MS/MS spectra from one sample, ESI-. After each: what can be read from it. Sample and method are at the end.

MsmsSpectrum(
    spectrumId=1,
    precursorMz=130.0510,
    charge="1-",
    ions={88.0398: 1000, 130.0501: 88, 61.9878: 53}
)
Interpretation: [M-H]- of C5H9NO3, probably N-acetylalanine, CC(=O)NC(C)C(=O)O. Class: Carboxylic acids and derivatives. Retention 2.5 min. CE 35.
Structure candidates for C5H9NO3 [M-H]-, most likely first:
  N-acetylalanine, CC(=O)NC(C)C(=O)O: 78%
  not listed: 22%
Annotated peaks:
  m/z 130.0501 C5H8NO3- (precursor)
  m/z 88.0398 C3H6NO2-

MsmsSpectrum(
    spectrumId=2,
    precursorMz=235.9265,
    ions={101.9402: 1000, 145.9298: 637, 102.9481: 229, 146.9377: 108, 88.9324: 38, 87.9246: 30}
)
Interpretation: Likely inorganic or metal-containing ion. Retention 2.5 min. CE 35.

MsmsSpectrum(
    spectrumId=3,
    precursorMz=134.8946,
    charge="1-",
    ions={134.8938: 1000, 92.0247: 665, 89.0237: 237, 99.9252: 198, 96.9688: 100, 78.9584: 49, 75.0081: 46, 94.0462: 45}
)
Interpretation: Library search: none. Formula: undetermined. The spectrum may be mixed. Retention 2.5 min. CE 35.

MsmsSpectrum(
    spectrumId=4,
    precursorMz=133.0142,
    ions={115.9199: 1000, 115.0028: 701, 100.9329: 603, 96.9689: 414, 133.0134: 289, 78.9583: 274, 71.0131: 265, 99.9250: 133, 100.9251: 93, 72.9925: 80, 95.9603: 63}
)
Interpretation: The ion is C4H5O5-. Much of the strong signal is not assigned to this ion. The spectrum may be mixed. Retention 2.5 min. CE 35.

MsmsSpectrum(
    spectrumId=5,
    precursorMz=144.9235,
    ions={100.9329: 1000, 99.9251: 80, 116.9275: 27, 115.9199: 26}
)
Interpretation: Likely inorganic or metal-containing ion. Retention 2.5 min. CE 35.

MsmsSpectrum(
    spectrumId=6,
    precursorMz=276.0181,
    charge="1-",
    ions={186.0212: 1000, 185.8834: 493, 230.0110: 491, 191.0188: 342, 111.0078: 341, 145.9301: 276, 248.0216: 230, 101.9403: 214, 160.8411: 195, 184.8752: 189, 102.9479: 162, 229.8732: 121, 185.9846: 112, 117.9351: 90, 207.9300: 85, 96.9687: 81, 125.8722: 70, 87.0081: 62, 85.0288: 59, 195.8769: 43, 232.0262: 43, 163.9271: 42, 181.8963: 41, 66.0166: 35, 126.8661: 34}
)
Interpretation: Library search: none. Formula: undetermined. Mass differences fit CO to 248.0216, CH2O2 to 230.0110. Retention 2.5 min. CE 35.

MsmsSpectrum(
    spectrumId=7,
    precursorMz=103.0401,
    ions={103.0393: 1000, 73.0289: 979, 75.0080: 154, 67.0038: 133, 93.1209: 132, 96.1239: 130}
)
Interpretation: Likely formula C4H8O3 ([M-H]-, ion C4H7O3-). Retention 2.5 min. CE 35.
Structure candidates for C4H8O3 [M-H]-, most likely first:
  3-Hydroxyisobutyric acid, CC(CO)C(=O)O: 34%
  2-(hydroxymethyl)oxetan-3-ol, OCC1OCC1O: 4%
  not listed: 62%
Annotated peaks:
  m/z 103.0393 C4H7O3- (precursor)
  m/z 75.0080 C2H3O3-
  m/z 73.0289 C3H5O2-

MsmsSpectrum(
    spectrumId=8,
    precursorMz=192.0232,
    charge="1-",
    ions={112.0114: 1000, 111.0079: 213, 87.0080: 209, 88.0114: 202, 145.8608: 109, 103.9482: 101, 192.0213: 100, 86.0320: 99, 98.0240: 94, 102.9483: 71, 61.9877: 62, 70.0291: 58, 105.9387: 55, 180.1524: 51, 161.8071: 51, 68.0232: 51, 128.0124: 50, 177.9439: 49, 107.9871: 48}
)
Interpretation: The ion is C6H7O7-. What was isolated is the M+1 isotope of that ion. Retention 2.5 min. CE 35.

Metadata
Sample origin: Homo sapiens
MS platform: Thermo Fusion Tribrid Orbitrap
Material: colon biopsy
Treatment: none (non-IBD control)
Clinical group: non-IBD control
Run details: factor: Control; sample source: Biopsy; chromatography: Reversed phase; ACQUITY UPLC CSH C18 (100 x 1 mm, 1.7 um)
Dataset: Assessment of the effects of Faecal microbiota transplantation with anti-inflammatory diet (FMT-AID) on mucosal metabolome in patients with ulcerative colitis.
